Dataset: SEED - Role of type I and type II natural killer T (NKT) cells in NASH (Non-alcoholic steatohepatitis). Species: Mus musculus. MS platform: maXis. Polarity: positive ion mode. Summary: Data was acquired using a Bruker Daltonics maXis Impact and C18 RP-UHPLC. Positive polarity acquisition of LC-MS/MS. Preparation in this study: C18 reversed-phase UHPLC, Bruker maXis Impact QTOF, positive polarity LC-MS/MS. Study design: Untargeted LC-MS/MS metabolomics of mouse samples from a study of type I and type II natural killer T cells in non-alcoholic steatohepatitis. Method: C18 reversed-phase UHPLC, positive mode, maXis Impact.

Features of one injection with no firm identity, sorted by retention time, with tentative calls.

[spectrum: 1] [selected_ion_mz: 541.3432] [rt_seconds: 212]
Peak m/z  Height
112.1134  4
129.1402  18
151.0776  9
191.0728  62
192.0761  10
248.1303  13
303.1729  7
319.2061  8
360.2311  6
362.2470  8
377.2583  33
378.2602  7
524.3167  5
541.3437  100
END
Ranked ion formulas (unconfirmed): C27H49N4O5S+ (score 0.11, explains 86%). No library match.

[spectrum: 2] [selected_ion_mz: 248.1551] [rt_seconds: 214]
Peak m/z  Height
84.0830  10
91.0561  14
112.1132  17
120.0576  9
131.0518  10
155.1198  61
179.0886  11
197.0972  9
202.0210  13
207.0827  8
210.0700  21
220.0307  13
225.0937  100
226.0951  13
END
By mass alone: 112.1132 C7H14N+. No formula scored well. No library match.

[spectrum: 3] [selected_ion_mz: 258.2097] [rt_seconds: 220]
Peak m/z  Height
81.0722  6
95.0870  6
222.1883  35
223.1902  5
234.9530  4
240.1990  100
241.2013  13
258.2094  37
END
Losses from the precursor: H2O to 240.1990, 2 H2O to 222.1883. No formula scored well. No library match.

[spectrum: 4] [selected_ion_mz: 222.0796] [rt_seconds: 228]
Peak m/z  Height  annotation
116.0514  9
134.0620  15
144.0468  23  C6H10NOS+ (loss of C2H6O3)
148.0418  7  C5H10NO2S+ (loss of C3H6O2)
162.0576  100  C6H12NO2S+ (loss of C2H4O2)
163.0612  6
END
Ion C8H16NO4S+, likely [M+H]+ of C8H15NO4S; structure open.

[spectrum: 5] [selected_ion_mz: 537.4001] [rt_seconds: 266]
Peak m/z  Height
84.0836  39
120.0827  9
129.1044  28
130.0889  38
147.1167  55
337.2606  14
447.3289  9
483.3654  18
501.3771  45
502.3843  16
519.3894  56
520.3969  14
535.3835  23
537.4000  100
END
Losses from the precursor: H2O to 519.3894, 2 H2O to 501.3771. By mass alone: 147.1167 C11H15+. No formula scored well. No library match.

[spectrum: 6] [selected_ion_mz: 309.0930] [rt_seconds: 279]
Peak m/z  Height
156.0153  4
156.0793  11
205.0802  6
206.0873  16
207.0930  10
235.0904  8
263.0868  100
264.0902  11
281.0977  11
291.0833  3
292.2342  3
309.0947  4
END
Losses from the precursor: CO to 281.0977, CH2O2 to 263.0868. Ranked ion formulas (unconfirmed): C11H21N2O4S2+ (score 0.15, explains 71%). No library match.

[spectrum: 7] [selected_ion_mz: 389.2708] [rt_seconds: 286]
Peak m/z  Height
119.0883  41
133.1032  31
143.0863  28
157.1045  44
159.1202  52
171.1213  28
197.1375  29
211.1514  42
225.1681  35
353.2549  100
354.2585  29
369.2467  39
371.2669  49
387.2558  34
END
Ion formula probably C24H37O4+.

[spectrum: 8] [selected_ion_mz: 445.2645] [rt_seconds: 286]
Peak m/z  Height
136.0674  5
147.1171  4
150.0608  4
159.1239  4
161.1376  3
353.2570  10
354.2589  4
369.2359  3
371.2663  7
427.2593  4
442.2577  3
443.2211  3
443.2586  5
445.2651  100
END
Losses from the precursor: C2H2O3 to 371.2663. By mass alone: 147.1171 C11H15+. No formula scored well. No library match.
